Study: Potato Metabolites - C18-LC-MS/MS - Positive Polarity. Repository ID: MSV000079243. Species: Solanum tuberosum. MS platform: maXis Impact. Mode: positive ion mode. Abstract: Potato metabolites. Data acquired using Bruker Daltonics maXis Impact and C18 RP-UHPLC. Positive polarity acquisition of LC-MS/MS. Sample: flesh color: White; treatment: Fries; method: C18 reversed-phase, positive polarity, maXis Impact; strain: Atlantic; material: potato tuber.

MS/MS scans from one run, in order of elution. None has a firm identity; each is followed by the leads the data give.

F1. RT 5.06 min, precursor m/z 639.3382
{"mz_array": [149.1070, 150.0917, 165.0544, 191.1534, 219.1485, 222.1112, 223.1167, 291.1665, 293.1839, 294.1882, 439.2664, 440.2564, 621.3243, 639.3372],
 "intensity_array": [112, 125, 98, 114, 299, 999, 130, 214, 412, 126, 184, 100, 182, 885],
 "annotation": ["C9H13N2+", "C9H12NO+", "C9H9O3+", "C12H19N2+", "C13H19N2O+", "", "", "C11H23N4O5+", "", "", "", "", "C34H45N4O7+ loss of H2O", "C34H47N4O8+ precursor"]}
Interpretation: Best ion formula, uncertain: C34H47N4O8+. Estimated probability 0.56.

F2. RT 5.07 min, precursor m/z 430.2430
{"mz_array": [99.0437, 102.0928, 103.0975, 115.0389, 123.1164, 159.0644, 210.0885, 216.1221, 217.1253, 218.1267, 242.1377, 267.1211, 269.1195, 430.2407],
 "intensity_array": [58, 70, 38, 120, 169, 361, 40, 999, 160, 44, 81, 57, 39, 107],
 "annotation": ["C5H7O2+", "", "", "C5H7O3+", "C9H15+", "C7H11O4+", "", "C10H18NO4+", "", "", "C12H20NO4+", "C14H19O5+", "", "C21H36NO8+ precursor"]}
Interpretation: [M+H]+ of C21H35NO8, probably COC(=O)CCC(=O)OCCN1C(C)(C)CC(OC(=O)CCC(=O)OC)CC1(C)C. Estimated probability 0.76.
Structure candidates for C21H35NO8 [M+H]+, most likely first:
- COC(=O)CCC(=O)OCCN1C(C)(C)CC(OC(=O)CCC(=O)OC)CC1(C)C (76%)
- something else (24%)

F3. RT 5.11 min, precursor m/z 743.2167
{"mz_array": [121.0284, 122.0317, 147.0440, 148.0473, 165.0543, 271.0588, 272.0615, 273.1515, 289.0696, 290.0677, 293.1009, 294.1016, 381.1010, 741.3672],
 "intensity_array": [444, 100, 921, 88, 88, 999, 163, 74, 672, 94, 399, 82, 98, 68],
 "annotation": ["C7H5O2+", "", "C9H7O2+", "", "C9H9O3+", "C15H11O5+", "", "", "C15H13O6+", "", "C15H17O6+", "", "C14H21O12+", ""]}
Interpretation: C36H39O17+; most likely C36H38O17 as [M+H]+. No structure assigned. Estimated probability 0.83.

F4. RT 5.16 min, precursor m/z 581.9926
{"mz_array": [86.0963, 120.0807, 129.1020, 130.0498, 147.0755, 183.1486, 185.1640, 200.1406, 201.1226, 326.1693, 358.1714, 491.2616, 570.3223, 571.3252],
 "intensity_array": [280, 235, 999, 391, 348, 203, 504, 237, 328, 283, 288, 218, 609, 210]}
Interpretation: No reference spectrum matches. No confident formula. Fragments with one fitting formula: 147.0755 C5H11N2O3+, 130.0498 C5H8NO3+, 120.0807 C8H10N+, 86.0963 C5H12N+. Often a marker: 120.0807 (phenylalanine immonium), 86.0963 (leucine or isoleucine immonium); isomers are possible.

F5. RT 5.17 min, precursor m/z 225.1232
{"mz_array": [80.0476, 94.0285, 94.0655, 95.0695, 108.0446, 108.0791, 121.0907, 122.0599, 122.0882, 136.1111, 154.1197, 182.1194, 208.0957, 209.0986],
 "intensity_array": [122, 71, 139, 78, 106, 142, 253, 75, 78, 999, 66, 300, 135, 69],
 "annotation": ["", "C5H4NO+", "C6H8N+", "", "C6H6NO+", "", "", "C7H8NO+", "", "C9H14N+ loss of C2H3NO3", "", "", "C11H14NO3+ loss of NH3", ""]}
Interpretation: C11H17N2O3+; most likely C11H16N2O3 as [M+H]+. No structure assigned. This scan alone may not settle the call. Estimated probability 0.73.
Structure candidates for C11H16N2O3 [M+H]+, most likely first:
- Butalbital, C=CCC1(CC(C)C)C(=O)NC(=O)NC1=O (20%)
- Talbutal, C=CCC1(C(C)CC)C(=O)NC(=O)NC1=O (4%)
- CC(C)c1c(C(=O)O)ccn1C(C)C(N)=O (3%)
- something else (73%)

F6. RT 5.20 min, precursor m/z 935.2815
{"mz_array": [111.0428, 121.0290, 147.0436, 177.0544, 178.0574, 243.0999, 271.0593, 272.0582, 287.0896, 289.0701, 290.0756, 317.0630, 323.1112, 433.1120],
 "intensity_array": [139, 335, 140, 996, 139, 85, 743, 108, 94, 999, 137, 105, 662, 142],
 "annotation": ["C6H7O2+", "C7H5O2+", "C9H7O2+", "C10H9O3+", "", "C15H15O3+", "C15H11O5+", "", "C16H15O5+", "C15H13O6+", "", "", "C16H19O7+", "C21H21O10+"]}
Interpretation: C43H51O23+; most likely C43H50O23 as [M+H]+. No structure assigned. Estimated probability 0.88.
Structure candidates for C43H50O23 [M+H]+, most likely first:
- COc1cc(C=CC(=O)OC2C(C)OC(OCC3OC(OC4=C(c5ccc(O)c(O)c5)OC5=CC(O)C=C(OC6OC(CO)C(O)C(O)C6O)C5=C4)C(O)C(O)C3O)C(O)C2O)ccc1O (in silico) (16%)
- something else (84%)

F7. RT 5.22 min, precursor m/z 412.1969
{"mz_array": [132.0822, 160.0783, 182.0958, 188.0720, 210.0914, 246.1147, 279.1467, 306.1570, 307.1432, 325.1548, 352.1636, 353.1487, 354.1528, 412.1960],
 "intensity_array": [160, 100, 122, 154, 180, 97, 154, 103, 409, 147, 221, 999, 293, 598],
 "annotation": ["", "", "C13H12N+", "C11H10NO2+", "C14H12NO+", "", "", "C14H20N5O3+", "C19H19N2O2+", "C19H21N2O3+ loss of C2H5N3O", "C20H22N3O3+ loss of CH4N2O", "C20H21N2O4+ loss of CH5N3", "", "C21H26N5O4+ precursor"]}
Interpretation: C21H26N5O4+; most likely C21H25N5O4 as [M+H]+. No structure assigned. Class: Carboxylic acids and derivatives. Estimated probability 0.79.

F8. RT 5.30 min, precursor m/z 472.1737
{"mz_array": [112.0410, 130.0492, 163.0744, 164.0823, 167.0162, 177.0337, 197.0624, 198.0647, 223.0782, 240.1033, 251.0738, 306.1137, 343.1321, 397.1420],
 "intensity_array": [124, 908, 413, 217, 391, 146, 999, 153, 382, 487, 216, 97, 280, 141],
 "annotation": ["", "C5H8NO3+", "C10H11O2+", "C8H10N3O+", "C8H7O2S+", "", "C10H13O2S+", "", "C12H15O2S+", "C15H14NO2+", "C13H15O3S+", "", "C15H23N2O5S+", "C18H25N2O6S+ loss of C2H5NO2"]}
Interpretation: Tentatively CC(C)(C)c1cc(O)c(SCC(NC(=O)CCC(N)C(=O)O)C(=O)NCC(=O)O)cc1O or a related isomer (C20H29N3O8S, [M+H]+). Class: Carboxylic acids and derivatives. Estimated probability 0.51.
Structure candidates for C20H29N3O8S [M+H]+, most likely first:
- CC(C)(C)c1cc(O)c(SCC(NC(=O)CCC(N)C(=O)O)C(=O)NCC(=O)O)cc1O (12%)
- something else (88%)

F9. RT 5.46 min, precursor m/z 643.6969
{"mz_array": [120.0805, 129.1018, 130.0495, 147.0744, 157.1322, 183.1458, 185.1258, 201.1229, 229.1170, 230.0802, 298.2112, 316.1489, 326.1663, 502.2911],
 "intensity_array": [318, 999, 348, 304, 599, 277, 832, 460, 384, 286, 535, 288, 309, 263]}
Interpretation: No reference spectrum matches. No confident formula. Fragments with one fitting formula: 130.0495 C5H8NO3+, 120.0805 C8H10N+. Often a marker: 120.0805 (phenylalanine immonium); isomers are possible.

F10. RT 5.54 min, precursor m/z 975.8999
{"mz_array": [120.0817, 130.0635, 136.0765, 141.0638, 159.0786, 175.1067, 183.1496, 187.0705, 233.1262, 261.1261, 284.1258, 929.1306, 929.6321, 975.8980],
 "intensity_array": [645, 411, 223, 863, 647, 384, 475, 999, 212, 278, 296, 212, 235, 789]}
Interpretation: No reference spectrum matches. No confident formula. Fragments with one fitting formula: 136.0765 C8H10NO+, 120.0817 C8H10N+. Often a marker: 136.0765 (tyrosine immonium), 120.0817 (phenylalanine immonium); isomers are possible.

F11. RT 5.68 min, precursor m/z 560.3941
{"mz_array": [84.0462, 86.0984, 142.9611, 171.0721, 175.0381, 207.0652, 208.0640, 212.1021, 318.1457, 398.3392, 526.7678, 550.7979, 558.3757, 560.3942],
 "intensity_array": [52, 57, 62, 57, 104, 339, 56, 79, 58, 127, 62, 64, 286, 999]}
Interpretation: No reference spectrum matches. No confident formula. Precursor loses C6H10O5 to 398.3392.

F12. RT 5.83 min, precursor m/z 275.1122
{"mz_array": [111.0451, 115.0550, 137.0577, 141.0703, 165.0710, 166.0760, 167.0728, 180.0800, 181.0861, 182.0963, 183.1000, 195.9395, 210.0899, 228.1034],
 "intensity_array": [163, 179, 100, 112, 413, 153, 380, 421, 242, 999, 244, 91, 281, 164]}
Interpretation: The ion is C12H19O7+. Another ion of the same compound would help confirm this. Much of the strong signal is not assigned to this ion.

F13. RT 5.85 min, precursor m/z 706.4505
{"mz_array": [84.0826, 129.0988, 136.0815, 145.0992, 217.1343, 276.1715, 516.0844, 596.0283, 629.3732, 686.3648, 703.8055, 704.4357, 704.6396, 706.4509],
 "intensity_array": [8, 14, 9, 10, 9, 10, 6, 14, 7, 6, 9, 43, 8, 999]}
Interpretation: Best ion formula, uncertain: C39H64NO10+. This scan alone may not settle the call.

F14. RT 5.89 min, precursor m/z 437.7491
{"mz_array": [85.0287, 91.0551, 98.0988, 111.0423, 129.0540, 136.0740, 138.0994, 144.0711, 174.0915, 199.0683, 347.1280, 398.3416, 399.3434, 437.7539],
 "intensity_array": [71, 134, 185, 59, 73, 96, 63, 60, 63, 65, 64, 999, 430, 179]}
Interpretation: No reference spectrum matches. No confident formula. Fragments with one fitting formula: 91.0551 C7H7+, 85.0287 C4H5O2+.

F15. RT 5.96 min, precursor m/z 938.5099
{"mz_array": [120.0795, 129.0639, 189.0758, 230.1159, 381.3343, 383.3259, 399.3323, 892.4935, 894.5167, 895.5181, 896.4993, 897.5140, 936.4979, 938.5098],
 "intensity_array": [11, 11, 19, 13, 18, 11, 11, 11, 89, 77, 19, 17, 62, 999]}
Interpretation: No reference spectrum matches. No confident formula. Precursor loses C2H2O to 896.4993, CO2 to 894.5167.

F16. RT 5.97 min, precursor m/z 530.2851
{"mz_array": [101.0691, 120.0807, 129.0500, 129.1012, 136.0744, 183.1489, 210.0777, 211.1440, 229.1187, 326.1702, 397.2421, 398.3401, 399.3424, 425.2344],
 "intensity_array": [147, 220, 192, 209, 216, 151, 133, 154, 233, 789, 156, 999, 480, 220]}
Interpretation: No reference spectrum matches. No confident formula. Fragments with one fitting formula: 120.0807 C8H10N+. Often a marker: 120.0807 (phenylalanine immonium); isomers are possible.

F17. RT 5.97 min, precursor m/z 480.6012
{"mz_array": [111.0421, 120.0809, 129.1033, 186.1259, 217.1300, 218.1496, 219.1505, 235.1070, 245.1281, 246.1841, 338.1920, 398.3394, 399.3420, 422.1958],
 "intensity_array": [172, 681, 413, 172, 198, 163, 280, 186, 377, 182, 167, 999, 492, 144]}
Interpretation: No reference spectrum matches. No confident formula. Fragments with one fitting formula: 129.1033 C6H13N2O+, 120.0809 C8H10N+. Often a marker: 120.0809 (phenylalanine immonium); isomers are possible.

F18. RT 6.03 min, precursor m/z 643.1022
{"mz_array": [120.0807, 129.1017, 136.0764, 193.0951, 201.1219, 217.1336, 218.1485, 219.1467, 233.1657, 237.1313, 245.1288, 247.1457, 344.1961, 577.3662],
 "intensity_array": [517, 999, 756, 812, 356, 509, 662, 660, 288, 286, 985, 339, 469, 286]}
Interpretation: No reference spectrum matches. No confident formula. Fragments with one fitting formula: 136.0764 C8H10NO+, 120.0807 C8H10N+. Often a marker: 136.0764 (tyrosine immonium), 120.0807 (phenylalanine immonium); isomers are possible.

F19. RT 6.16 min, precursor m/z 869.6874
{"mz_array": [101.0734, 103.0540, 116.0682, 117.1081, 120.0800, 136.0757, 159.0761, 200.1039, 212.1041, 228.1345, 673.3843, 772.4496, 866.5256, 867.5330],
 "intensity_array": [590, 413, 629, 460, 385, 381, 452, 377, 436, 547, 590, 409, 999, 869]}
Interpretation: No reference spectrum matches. No confident formula. Fragments with one fitting formula: 159.0761 C6H11N2O3+, 103.0540 C8H7+.

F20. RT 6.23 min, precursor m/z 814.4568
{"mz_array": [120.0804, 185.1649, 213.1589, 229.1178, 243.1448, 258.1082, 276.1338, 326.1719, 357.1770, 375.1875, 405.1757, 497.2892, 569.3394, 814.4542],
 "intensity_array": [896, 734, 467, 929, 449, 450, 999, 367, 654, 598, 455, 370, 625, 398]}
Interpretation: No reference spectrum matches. No confident formula. Fragments with one fitting formula: 120.0804 C8H10N+. Often a marker: 120.0804 (phenylalanine immonium); isomers are possible.

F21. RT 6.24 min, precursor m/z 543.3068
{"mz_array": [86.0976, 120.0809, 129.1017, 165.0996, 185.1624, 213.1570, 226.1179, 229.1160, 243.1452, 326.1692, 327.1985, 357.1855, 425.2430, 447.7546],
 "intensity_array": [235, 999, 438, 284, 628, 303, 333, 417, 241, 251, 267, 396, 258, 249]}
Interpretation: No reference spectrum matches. No confident formula. Fragments with one fitting formula: 120.0809 C8H10N+, 86.0976 C5H12N+. Often a marker: 120.0809 (phenylalanine immonium), 86.0976 (leucine or isoleucine immonium); isomers are possible.

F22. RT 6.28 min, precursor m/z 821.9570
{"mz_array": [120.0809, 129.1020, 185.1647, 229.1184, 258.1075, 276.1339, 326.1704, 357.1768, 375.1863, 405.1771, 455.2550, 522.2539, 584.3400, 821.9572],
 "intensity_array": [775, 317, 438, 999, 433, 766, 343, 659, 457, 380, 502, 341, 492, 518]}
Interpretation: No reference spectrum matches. No confident formula. Fragments with one fitting formula: 120.0809 C8H10N+. Often a marker: 120.0809 (phenylalanine immonium); isomers are possible.

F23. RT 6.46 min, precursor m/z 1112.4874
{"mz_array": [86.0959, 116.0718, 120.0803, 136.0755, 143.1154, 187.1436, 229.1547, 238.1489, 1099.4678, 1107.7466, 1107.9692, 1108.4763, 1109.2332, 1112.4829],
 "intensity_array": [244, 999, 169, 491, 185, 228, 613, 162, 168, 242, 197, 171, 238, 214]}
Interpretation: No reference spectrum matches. No confident formula. Fragments with one fitting formula: 120.0803 C8H10N+, 116.0718 C5H10NO2+, 86.0959 C5H12N+. Often a marker: 120.0803 (phenylalanine immonium), 86.0959 (leucine or isoleucine immonium); isomers are possible.

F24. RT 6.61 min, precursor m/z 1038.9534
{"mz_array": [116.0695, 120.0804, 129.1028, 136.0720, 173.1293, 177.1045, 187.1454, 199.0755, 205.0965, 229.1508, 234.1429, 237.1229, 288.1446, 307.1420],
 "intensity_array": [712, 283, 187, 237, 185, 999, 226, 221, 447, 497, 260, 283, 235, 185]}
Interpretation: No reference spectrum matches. No confident formula. Fragments with one fitting formula: 120.0804 C8H10N+, 116.0695 C5H10NO2+. Often a marker: 120.0804 (phenylalanine immonium); isomers are possible.

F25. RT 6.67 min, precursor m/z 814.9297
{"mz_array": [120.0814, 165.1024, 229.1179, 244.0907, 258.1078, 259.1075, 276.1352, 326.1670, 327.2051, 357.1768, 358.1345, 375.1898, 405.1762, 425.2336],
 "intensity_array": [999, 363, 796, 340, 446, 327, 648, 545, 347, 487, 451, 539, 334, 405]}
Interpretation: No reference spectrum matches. No confident formula. Fragments with one fitting formula: 120.0814 C8H10N+. Often a marker: 120.0814 (phenylalanine immonium); isomers are possible.

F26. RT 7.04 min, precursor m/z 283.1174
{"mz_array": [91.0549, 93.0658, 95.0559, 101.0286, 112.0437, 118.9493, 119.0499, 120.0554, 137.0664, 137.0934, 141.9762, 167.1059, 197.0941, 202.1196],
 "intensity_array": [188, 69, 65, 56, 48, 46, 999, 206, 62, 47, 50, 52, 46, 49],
 "annotation": ["C7H7+", "", "", "", "", "", "C8H7O+", "", "", "", "", "C10H15O2+", "", ""]}
Interpretation: Best ion formula, uncertain: C14H19O6+. Estimated probability 0.60.

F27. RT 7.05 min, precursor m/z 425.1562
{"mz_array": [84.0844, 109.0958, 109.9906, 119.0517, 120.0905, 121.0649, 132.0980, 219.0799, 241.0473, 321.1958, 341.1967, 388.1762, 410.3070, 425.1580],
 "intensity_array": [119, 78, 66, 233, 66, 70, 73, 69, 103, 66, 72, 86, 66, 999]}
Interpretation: Best ion formula, uncertain: C22H26NaO7+. Another ion of the same compound would help confirm this.

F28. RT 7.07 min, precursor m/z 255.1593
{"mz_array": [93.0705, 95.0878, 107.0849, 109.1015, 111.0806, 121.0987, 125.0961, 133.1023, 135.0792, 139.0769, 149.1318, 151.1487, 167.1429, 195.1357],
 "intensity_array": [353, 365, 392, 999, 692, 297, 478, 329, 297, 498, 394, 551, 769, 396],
 "annotation": ["C7H9+", "", "C8H11+", "C8H13+", "C7H11O+", "", "C8H13O+", "C10H13+", "C9H11O+", "", "C11H17+", "C11H19+", "C11H19O+ loss of C3H4O3", ""]}
Interpretation: C14H23O4+; most likely C14H22O4 as [M+H]+. No structure assigned. Estimated probability 0.85.

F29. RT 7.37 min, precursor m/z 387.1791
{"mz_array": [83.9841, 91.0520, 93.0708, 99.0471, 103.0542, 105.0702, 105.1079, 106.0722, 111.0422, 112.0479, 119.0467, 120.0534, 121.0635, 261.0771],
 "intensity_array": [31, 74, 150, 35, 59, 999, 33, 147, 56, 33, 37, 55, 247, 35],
 "annotation": ["", "", "C7H9+", "", "C8H7+", "C8H9+", "", "", "", "", "", "", "C8H9O+", ""]}
Interpretation: C22H27O6+; most likely C22H26O6 as [M+H]+. No structure assigned. This scan alone may not settle the call. Estimated probability 0.81.
Structure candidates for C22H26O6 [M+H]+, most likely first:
- Cc1ccc(C2OC3COC(c4ccc(C)cc4)OC3C(C(O)CO)O2)cc1 (35%)
- Cc1cccc(C2OC3COC(c4cccc(C)c4)OC3C(C(O)CO)O2)c1 (9%)
- Cc1ccc(C2OC3COC(c4ccccc4C)OC3C(C(O)CO)O2)cc1 (5%)
- something else (51%)
